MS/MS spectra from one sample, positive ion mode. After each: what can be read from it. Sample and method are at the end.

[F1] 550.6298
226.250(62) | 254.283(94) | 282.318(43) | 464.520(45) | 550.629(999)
Best ion formula, uncertain: C38H80N+. Estimated probability 0.88. It comes off at 782 s.
Annotated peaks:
254.283 = C17H36N+
464.520 = C32H66N+ loss of C6H14
550.629 = precursor
Possible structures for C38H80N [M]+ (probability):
tridodecyl(ethyl)azanium, CCCCCCCCCCCC[N+](CC)(CCCCCCCCCCCC)CCCCCCCCCCCC: 11%
trioctyl(tetradecyl)azanium, CCCCCCCCCCCCCC[N+](CCCCCCCC)(CCCCCCCC)CCCCCCCC: 3%
none of these: 86%

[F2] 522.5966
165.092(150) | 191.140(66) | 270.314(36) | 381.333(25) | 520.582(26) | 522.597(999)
Best ion formula, uncertain: C36H76N+. A better scan would help confirm this. It comes off at 710 s.

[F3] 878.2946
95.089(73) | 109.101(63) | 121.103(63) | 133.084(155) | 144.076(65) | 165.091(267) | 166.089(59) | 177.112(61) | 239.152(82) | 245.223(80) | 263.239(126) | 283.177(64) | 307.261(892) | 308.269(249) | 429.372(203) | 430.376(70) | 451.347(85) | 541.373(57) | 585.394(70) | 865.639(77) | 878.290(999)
By mass alone: 144.076 C5H10N3O2+, 109.101 C8H13+. It comes off at 732 s.

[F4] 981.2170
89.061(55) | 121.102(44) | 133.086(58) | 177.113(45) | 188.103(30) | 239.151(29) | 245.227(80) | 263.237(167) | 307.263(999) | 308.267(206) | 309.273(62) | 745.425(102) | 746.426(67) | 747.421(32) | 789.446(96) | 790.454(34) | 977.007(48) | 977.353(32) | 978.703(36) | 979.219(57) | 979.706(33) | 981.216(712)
By mass alone: 89.061 C4H9O2+. It comes off at 781 s.

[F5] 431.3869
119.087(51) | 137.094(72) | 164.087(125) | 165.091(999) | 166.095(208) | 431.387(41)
Ranked ion formulas (unconfirmed): C29H51O2+ 0.17. It comes off at 820 s.

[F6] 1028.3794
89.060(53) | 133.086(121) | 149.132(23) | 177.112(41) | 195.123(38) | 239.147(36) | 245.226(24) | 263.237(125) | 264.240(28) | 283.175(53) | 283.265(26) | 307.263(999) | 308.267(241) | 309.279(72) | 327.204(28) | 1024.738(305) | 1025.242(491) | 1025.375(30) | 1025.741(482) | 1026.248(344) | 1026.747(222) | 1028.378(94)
By mass alone: 89.060 C4H9O2+. It comes off at 672 s.

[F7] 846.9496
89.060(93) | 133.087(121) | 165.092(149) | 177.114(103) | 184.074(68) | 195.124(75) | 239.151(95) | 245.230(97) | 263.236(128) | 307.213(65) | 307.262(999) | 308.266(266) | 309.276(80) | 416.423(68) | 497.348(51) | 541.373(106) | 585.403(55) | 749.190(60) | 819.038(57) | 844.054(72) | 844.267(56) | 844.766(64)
By mass alone: 165.092 C10H13O2+, 89.060 C4H9O2+. It comes off at 646 s.

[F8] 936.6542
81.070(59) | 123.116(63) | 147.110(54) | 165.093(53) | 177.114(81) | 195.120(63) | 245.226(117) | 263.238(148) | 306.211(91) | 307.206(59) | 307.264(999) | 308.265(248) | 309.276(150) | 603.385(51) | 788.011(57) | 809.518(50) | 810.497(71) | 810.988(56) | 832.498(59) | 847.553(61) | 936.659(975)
By mass alone: 123.116 C9H15+, 81.070 C6H9+. It comes off at 730 s.

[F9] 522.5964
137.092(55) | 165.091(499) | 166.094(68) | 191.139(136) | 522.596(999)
Best ion formula, uncertain: C36H76N+. A better scan would help confirm this. It comes off at 779 s.

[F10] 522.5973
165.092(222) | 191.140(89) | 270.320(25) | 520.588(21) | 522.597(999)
Best ion formula, uncertain: C36H76N+. A better scan would help confirm this. It comes off at 678 s.

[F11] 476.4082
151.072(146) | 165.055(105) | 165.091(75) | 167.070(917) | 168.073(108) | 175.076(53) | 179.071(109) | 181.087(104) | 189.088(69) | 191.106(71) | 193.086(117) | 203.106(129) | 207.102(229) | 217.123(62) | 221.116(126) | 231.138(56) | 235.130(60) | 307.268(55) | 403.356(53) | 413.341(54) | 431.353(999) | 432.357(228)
Ranked ion formulas (unconfirmed): C30H54NO3+ 0.36. It comes off at 629 s.

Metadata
Instrument: maXis
Study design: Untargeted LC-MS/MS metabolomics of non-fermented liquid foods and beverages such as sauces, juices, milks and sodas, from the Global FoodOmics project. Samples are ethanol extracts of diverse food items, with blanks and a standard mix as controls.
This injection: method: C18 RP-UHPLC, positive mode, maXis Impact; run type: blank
Dataset: GFOP - Food - Plate8 normalLQ
Keywords: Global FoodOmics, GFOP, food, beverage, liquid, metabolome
